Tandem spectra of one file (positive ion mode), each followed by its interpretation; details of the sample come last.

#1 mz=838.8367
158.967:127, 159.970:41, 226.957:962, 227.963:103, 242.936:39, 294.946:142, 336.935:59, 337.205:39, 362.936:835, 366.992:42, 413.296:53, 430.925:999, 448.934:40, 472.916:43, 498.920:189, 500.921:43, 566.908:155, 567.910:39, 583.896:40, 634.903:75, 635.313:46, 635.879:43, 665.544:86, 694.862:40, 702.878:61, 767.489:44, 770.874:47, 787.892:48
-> Reads as salt cluster ion (C12H12O24Na13+). A better scan would help confirm this. Confidence 0.70. Eluted at 728 s.

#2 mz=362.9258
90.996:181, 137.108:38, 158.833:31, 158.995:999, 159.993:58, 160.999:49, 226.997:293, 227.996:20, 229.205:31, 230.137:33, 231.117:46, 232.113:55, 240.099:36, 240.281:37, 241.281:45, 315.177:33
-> Reads as inorganic or metal-containing ion. A better scan would help confirm this. Confidence 0.67. Eluted at 790 s.

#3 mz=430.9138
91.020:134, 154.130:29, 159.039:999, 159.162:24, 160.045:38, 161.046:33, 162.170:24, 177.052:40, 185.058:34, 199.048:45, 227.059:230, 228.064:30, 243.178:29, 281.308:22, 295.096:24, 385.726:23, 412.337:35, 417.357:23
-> Reads as salt cluster ion (C6H6O12Na7+). A better scan would help confirm this. Confidence 0.82. Eluted at 722 s.

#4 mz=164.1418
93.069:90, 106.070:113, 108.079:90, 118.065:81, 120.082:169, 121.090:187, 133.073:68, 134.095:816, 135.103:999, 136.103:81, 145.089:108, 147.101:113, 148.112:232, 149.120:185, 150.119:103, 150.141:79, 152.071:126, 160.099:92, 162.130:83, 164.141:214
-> C11H18N+; most likely C11H17N as [M+H]+. No structure assigned. Confidence 0.86. Eluted at 773 s.
Fragment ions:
- 93.069: C7H9+ (C4H9N lost)
- 108.079: C7H10N+ (C4H8 lost)
- 120.082: C8H10N+ (C3H8 lost)
- 134.095: C9H12N+ (C2H6 lost)
- 148.112: C10H14N+ (CH4 lost)
- 164.141: C11H18N+ precursor

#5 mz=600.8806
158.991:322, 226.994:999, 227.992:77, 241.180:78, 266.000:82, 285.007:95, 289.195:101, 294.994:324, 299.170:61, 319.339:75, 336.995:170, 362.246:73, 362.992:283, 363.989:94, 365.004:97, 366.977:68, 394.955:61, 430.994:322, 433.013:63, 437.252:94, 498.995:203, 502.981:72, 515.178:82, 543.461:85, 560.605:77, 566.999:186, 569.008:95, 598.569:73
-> Reads as inorganic or metal-containing ion. A better scan would help confirm this. Confidence 0.77. Eluted at 764 s.

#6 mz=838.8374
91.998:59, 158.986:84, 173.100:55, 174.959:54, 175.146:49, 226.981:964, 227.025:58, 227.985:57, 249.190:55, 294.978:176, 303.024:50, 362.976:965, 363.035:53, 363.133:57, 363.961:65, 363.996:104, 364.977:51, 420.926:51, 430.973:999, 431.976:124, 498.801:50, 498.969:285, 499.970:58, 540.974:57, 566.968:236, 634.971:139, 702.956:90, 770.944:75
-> Reads as salt cluster ion (C12H8O20F6Na11+). A better scan would help confirm this. Confidence 0.91. Eluted at 761 s.

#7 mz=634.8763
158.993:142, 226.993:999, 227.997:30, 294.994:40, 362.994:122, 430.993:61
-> Reads as inorganic or metal-containing ion. A better scan would help confirm this. Confidence 0.76. Eluted at 788 s.

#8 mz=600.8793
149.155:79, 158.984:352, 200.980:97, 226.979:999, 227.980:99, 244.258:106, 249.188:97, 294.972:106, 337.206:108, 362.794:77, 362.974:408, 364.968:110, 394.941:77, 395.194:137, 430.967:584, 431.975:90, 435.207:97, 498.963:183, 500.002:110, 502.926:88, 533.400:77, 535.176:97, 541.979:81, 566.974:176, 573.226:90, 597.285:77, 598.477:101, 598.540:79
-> Reads as inorganic or metal-containing ion. A better scan would help confirm this. Confidence 0.74. Eluted at 732 s.

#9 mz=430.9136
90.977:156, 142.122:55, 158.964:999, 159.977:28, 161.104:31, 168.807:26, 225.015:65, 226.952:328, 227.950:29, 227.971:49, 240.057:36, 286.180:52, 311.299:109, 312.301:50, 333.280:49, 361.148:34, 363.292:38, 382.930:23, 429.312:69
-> Reads as inorganic or metal-containing ion. Confidence 0.80. Eluted at 752 s.

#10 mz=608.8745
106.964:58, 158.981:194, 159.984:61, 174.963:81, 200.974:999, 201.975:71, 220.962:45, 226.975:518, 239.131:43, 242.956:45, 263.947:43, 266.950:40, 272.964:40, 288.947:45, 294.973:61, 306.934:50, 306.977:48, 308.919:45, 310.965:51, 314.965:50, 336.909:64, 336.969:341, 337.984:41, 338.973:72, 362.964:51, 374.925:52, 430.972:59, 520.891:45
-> Reads as inorganic or metal-containing ion. A better scan would help confirm this. Confidence 0.73. Eluted at 794 s.

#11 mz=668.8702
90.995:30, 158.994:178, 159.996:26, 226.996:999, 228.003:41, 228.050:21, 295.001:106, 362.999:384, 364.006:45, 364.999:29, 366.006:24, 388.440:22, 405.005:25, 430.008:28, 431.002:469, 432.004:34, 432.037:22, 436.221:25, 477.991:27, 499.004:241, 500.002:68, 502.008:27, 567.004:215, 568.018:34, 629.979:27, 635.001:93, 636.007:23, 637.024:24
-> Reads as inorganic or metal-containing ion. A better scan would help confirm this. Confidence 0.66. Eluted at 790 s.

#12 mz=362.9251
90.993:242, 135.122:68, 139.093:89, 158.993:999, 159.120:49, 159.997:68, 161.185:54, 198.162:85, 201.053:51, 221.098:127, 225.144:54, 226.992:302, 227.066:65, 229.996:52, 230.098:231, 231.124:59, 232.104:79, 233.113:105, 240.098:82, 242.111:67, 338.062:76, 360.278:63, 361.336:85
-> Reads as inorganic or metal-containing ion. A better scan would help confirm this. Confidence 0.51. Eluted at 743 s.

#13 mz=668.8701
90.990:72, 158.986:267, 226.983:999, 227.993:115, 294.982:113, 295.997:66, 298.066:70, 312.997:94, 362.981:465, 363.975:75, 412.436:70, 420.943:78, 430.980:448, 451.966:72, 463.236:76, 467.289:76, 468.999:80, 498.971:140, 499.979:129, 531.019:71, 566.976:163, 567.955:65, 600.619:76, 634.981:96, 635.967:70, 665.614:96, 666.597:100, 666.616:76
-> Reads as inorganic or metal-containing ion. A better scan would help confirm this. Confidence 0.73. Eluted at 742 s.

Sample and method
Organism listed for the study: Scleractinia
MS platform: maXis
Study design: Scrapings from autonomous reef monitoring structures (ARMS) deployed around Papua New Guinea along a known pH gradient were profiled by LC-MS. The study aims to relate the metabolomes of the reef communities to the pH gradient.
Preparation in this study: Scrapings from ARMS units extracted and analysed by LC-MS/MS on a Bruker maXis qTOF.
Method: maXis qTOF LC-MS
Material: ARMS unit scrapings
Setting: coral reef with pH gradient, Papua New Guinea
Study: Papua New Guinea pH gradient ARMS
Accession: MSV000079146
